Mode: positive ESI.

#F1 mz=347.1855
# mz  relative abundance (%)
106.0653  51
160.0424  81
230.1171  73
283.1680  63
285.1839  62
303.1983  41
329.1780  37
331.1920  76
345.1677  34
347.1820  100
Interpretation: By mass alone: 106.0653 C7H8N+. Observed at 252 s.

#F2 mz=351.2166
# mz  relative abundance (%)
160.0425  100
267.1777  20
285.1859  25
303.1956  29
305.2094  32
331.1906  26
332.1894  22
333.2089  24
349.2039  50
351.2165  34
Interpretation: The ion is C20H31O5+. Observed at 253 s.

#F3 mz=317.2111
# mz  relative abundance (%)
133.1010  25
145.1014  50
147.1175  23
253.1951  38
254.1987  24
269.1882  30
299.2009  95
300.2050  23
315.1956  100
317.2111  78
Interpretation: The ion is C20H29O3+. Observed at 255 s.

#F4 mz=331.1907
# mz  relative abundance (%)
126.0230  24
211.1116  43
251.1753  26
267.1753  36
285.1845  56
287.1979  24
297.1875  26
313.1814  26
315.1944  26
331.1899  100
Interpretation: Ion C20H27O4+, likely [M+H]+ of C20H26O4; structure open. Observed at 259 s.

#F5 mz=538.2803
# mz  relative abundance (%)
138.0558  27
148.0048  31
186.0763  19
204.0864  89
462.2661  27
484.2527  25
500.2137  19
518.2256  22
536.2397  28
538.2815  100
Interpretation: [M+Na]+ of C26H45NO7S; probably Taurocholic acid, CC(CCC(=O)NCCS(=O)(=O)O)C1CCC2C3C(O)CC4CC(O)CCC4(C)C3CC(O)C12C or a near isomer. (p = 0.70). Observed at 260 s.
Assigned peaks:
  538.2815 = C26H45NNaO7S+ (precursor)
  204.0864 = C8H14NO5+
  186.0763 = C8H12NO4+
  148.0048 = C2H7NNaO3S+
  138.0558 = C7H8NO2+

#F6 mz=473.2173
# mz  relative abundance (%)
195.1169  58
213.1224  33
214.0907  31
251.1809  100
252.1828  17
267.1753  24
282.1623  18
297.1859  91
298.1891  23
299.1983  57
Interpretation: Losses from the precursor: C6H8O6 to 297.1859. Observed at 261 s.

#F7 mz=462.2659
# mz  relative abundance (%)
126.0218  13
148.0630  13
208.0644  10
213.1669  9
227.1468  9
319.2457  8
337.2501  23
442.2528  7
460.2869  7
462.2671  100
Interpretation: The ion is C26H40NO4S+. A better scan would help confirm this. (p = 0.96). Observed at 262 s.
Assigned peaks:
  462.2671 = C26H40NO4S+ (precursor)
  319.2457 = C21H35S+
  227.1468 = C13H23OS+
  213.1669 = C13H25S+
  208.0644 = C7H14NO4S+
  126.0218 = C2H8NO3S+

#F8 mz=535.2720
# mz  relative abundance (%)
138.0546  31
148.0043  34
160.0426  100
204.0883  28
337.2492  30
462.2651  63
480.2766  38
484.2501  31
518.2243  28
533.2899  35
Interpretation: Unknown. Observed at 264 s.

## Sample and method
Source: Mus musculus
Mass spectrometer: maXis
Preparation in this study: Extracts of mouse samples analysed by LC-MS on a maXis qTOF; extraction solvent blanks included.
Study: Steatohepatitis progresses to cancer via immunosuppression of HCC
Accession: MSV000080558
